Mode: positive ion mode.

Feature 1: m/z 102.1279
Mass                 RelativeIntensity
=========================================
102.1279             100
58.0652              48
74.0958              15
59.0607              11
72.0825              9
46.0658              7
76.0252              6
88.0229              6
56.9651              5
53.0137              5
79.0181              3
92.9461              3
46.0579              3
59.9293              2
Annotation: Tentatively Triethylamine, CCN(CC)CC (C6H15N, [M+H]+). A better scan would help confirm this. Retention 618 s.
Chance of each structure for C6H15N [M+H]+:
  Triethylamine, CCN(CC)CC: 61%
  not listed: 39%
Peak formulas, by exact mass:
  m/z 102.1279 C6H16N+ precursor
  m/z 74.0958 C4H12N+ (C2H4 lost)
  m/z 58.0652 C3H8N+ (C3H8 lost)
  m/z 46.0658 C2H8N+ (C4H8 lost)

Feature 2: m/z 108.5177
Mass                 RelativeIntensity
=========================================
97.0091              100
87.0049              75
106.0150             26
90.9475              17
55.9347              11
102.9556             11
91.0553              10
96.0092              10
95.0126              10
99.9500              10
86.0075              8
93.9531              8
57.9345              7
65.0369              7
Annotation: No annotation. Retention 622 s.

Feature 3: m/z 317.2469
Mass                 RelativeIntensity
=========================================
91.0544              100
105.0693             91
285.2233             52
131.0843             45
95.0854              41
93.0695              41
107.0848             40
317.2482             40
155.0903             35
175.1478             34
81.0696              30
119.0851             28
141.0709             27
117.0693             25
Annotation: Composition C21H33O2+; not identified further. Retention 624 s.

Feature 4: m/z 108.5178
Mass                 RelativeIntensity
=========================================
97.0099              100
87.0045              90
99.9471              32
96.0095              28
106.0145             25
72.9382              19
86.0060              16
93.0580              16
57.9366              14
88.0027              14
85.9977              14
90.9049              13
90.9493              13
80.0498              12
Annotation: Unknown. Retention 624 s.

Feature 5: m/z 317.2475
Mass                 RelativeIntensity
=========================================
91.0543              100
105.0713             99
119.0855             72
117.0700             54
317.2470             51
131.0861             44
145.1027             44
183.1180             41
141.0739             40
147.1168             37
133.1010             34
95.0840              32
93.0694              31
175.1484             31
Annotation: Composition C21H33O2+; not identified further. A better scan would help confirm this. Retention 625 s.

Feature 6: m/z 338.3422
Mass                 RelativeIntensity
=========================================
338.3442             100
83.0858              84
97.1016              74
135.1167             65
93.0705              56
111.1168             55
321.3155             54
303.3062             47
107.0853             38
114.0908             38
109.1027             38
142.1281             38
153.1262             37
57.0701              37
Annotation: Likely formula C22H43NO ([M+H]+, ion C22H44NO+). Retention 626 s.
Peak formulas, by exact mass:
  m/z 338.3442 C22H44NO+ precursor
  m/z 321.3155 C22H41O+ (NH3 lost)
  m/z 303.3062 C22H39+ (H2O + NH3 lost)
  m/z 135.1167 C10H15+
  m/z 114.0908 C6H12NO+
  m/z 111.1168 C8H15+
  m/z 107.0853 C8H11+
  m/z 97.1016 C7H13+
  m/z 93.0705 C7H9+
  m/z 83.0858 C6H11+
  m/z 57.0701 C4H9+

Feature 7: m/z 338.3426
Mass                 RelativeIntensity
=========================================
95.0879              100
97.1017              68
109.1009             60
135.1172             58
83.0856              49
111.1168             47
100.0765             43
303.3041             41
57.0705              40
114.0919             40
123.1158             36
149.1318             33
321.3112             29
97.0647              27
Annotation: By mass alone: 135.1172 C10H15+, 114.0919 C6H12NO+, 111.1168 C8H15+, 109.1009 C8H13+, 100.0765 C5H10NO+, 97.1017 C7H13+, 83.0856 C6H11+, 57.0705 C4H9+. Retention 627 s.

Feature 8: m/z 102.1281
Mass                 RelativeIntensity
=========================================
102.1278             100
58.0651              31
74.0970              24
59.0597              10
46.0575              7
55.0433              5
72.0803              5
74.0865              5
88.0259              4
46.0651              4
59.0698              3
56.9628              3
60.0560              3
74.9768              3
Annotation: Tentatively Triethylamine, CCN(CC)CC (C6H15N, [M+H]+). A better scan would help confirm this. Retention 629 s.
Chance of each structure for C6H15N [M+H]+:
  Triethylamine, CCN(CC)CC: 61%
  not listed: 39%
Peak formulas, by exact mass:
  m/z 102.1278 C6H16N+ precursor
  m/z 74.0970 C4H12N+ (C2H4 lost)
  m/z 72.0803 C4H10N+ (C2H6 lost)
  m/z 58.0651 C3H8N+ (C3H8 lost)
  m/z 46.0651 C2H8N+ (C4H8 lost)

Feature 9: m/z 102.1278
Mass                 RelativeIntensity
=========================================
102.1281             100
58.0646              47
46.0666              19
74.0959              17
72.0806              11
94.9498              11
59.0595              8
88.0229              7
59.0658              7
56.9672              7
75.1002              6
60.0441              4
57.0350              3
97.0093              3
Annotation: Tentatively Triethylamine, CCN(CC)CC (C6H15N, [M+H]+). A better scan would help confirm this. Retention 629 s.
Chance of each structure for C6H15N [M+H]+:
  Triethylamine, CCN(CC)CC: 61%
  not listed: 39%
Peak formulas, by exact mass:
  m/z 102.1281 C6H16N+ precursor
  m/z 74.0959 C4H12N+ (C2H4 lost)
  m/z 72.0806 C4H10N+ (C2H6 lost)
  m/z 58.0646 C3H8N+ (C3H8 lost)

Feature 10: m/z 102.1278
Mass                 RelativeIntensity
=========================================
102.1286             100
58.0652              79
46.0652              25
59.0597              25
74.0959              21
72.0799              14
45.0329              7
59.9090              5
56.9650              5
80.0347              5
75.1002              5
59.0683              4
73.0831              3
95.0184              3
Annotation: Tentatively Triethylamine, CCN(CC)CC (C6H15N, [M+H]+). Class: Organonitrogen compounds. A better scan would help confirm this. Retention 630 s.
Chance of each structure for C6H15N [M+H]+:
  Triethylamine, CCN(CC)CC: 61%
  not listed: 39%
Peak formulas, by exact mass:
  m/z 102.1286 C6H16N+ precursor
  m/z 74.0959 C4H12N+ (C2H4 lost)
  m/z 72.0799 C4H10N+ (C2H6 lost)
  m/z 58.0652 C3H8N+ (C3H8 lost)
  m/z 46.0652 C2H8N+ (C4H8 lost)

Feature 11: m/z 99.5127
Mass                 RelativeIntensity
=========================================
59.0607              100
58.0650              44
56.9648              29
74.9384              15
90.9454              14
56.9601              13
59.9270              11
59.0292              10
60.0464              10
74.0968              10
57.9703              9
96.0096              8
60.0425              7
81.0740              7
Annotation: Unknown. Retention 632 s.

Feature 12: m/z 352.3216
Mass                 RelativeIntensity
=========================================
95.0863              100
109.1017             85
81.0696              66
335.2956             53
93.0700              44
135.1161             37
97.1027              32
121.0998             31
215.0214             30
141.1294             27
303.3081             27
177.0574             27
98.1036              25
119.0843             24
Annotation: Composition C22H42NO2+; not identified further. Retention 633 s.

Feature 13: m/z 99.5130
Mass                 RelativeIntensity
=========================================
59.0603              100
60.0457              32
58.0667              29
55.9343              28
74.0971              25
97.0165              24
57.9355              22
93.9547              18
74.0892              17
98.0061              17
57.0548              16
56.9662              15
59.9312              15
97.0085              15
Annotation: No annotation. Retention 633 s.

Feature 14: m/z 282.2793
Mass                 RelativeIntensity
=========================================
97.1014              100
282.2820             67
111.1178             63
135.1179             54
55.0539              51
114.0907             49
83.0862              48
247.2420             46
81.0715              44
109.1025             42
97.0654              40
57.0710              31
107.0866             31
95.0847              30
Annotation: Neutral losses: H2O + NH3 to 247.2420. By mass alone: 97.1014 C7H13+, 97.0654 C6H9O+, 95.0847 C7H11+, 83.0862 C6H11+, 55.0539 C4H7+. Retention 634 s.

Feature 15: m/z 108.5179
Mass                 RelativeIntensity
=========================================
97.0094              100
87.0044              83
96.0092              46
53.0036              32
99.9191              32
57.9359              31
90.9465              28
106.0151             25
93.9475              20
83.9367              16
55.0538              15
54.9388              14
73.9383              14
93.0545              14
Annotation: No confident match or formula. Retention 635 s.

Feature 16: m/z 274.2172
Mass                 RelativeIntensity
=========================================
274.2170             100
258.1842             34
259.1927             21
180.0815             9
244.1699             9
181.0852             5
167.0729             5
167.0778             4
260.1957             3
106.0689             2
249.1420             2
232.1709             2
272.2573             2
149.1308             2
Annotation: Ranked ion formulas (unconfirmed): C18H28NO+, score 0.51. If C18H28NO+: fragment formulas: 258.1842 C17H24NO+, 244.1699 C16H22NO+, 232.1709 C15H22NO+. Retention 638 s.

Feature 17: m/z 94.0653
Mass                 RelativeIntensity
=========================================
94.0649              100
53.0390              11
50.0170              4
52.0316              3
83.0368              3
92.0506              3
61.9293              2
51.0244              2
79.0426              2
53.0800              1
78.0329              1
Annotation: Composition C6H8N+; not identified further. A better scan would help confirm this. Retention 638 s.
Peak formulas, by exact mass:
  m/z 94.0649 C6H8N+ precursor
  m/z 79.0426 C5H5N+•
  m/z 78.0329 C5H4N+ (CH4 lost)
  m/z 53.0390 C4H5+ (C2H3N lost)

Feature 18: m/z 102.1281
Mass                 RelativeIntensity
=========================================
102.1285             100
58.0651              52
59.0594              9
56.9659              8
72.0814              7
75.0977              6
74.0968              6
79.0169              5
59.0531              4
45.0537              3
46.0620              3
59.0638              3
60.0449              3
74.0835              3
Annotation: Likely formula C6H15N ([M+H]+, ion C6H16N+). A better scan would help confirm this. Retention 641 s.
Chance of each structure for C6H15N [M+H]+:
  hexylamine, CCCCCCN: 39%
  Triethylamine, CCN(CC)CC: 18%
  methanidyl(pentan-2-yl)azanium, [CH2-][NH2+]C(C)CCC: 11%
  not listed: 32%
Peak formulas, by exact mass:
  m/z 102.1285 C6H16N+ precursor
  m/z 74.0968 C4H12N+ (C2H4 lost)
  m/z 72.0814 C4H10N+ (C2H6 lost)
  m/z 58.0651 C3H8N+ (C3H8 lost)

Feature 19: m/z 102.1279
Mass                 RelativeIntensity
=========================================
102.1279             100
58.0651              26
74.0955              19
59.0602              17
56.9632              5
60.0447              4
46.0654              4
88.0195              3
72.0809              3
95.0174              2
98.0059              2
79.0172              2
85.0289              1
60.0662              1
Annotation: Tentatively Triethylamine, CCN(CC)CC (C6H15N, [M+H]+). Class: Organonitrogen compounds. A better scan would help confirm this. Retention 642 s.
Chance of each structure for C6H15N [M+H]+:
  Triethylamine, CCN(CC)CC: 60%
  not listed: 40%
Peak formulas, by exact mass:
  m/z 102.1279 C6H16N+ precursor
  m/z 74.0955 C4H12N+ (C2H4 lost)
  m/z 72.0809 C4H10N+ (C2H6 lost)
  m/z 58.0651 C3H8N+ (C3H8 lost)
  m/z 46.0654 C2H8N+ (C4H8 lost)

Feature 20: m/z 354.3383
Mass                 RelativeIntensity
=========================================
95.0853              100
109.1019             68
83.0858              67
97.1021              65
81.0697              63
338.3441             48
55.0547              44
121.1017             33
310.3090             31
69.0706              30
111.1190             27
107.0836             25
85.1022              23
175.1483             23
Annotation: Composition C22H44NO2+; not identified further. A better scan would help confirm this. Retention 642 s.
Peak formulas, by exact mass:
  m/z 310.3090 C20H40NO+ (C2H4O lost)
  m/z 175.1483 C13H19+ (C9H25NO2 lost)
  m/z 121.1017 C9H13+
  m/z 109.1019 C8H13+
  m/z 97.1021 C7H13+
  m/z 95.0853 C7H11+
  m/z 85.1022 C6H13+
  m/z 83.0858 C6H11+
  m/z 81.0697 C6H9+
  m/z 69.0706 C5H9+
  m/z 55.0547 C4H7+

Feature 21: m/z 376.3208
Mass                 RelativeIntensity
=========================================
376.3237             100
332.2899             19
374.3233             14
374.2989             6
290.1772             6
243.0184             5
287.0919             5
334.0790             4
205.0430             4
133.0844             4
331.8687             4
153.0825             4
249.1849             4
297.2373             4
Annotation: Unknown. Retention 642 s.

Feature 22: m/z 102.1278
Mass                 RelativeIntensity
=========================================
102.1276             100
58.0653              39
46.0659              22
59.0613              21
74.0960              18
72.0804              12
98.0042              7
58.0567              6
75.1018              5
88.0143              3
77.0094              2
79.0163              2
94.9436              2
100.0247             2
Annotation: Tentatively Triethylamine, CCN(CC)CC (C6H15N, [M+H]+). A better scan would help confirm this. Retention 643 s.
Chance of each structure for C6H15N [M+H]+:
  Triethylamine, CCN(CC)CC: 61%
  not listed: 39%
Peak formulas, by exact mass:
  m/z 102.1276 C6H16N+ precursor
  m/z 74.0960 C4H12N+ (C2H4 lost)
  m/z 72.0804 C4H10N+ (C2H6 lost)
  m/z 58.0653 C3H8N+ (C3H8 lost)
  m/z 46.0659 C2H8N+ (C4H8 lost)

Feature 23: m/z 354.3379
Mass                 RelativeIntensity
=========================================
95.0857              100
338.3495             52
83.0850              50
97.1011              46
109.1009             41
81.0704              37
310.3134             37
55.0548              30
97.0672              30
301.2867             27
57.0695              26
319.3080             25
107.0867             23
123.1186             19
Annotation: Composition C22H44NO2+; not identified further. A better scan would help confirm this. Retention 644 s.
Peak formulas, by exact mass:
  m/z 109.1009 C8H13+
  m/z 97.1011 C7H13+
  m/z 95.0857 C7H11+
  m/z 83.0850 C6H11+
  m/z 81.0704 C6H9+
  m/z 57.0695 C4H9+
  m/z 55.0548 C4H7+

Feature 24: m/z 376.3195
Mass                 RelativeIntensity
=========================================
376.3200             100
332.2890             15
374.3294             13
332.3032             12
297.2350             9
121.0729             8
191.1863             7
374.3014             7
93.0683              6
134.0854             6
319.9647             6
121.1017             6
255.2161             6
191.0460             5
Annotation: Ion formula probably C22H43NNaO2+. This ion alone may not settle the call. Retention 645 s.

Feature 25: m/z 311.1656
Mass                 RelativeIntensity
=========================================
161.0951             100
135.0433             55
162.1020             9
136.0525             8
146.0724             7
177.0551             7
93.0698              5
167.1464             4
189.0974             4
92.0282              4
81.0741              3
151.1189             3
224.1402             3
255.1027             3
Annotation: Composition C20H23O3+; not identified further. A better scan would help confirm this. Retention 646 s.

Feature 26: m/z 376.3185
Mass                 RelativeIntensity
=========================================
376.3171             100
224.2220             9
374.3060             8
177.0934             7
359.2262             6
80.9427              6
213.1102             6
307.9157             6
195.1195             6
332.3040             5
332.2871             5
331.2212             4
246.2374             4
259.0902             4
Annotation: Ion formula probably C22H43NNaO2+. This ion alone may not settle the call. Retention 646 s.

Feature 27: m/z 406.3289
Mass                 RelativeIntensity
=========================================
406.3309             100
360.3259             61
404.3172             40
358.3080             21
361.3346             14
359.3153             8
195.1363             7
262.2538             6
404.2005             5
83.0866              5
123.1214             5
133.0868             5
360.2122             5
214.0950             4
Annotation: Ion formula probably C25H44NO3+. A better scan would help confirm this. Retention 648 s.

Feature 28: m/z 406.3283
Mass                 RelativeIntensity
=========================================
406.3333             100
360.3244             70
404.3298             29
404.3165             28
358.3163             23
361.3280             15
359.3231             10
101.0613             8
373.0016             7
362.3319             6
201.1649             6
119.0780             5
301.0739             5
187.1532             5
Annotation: Ion formula probably C25H44NO3+. A better scan would help confirm this. Retention 649 s.

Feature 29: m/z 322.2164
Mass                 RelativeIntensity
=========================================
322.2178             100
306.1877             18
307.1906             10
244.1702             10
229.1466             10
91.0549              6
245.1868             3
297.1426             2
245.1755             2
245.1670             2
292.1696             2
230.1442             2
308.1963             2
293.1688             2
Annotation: Neutral losses: C6H6 to 244.1702. By mass alone: 91.0549 C7H7+. Possible markers: 91.0549 (benzyl or tropylium). Retention 651 s.

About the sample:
Species: Dictyotales
MS platform: UHPLC-ESI-MS qTof
Preparation in this study: Algal samples extracted, analysed by UHPLC-ESI-qTOF MS/MS.
Study: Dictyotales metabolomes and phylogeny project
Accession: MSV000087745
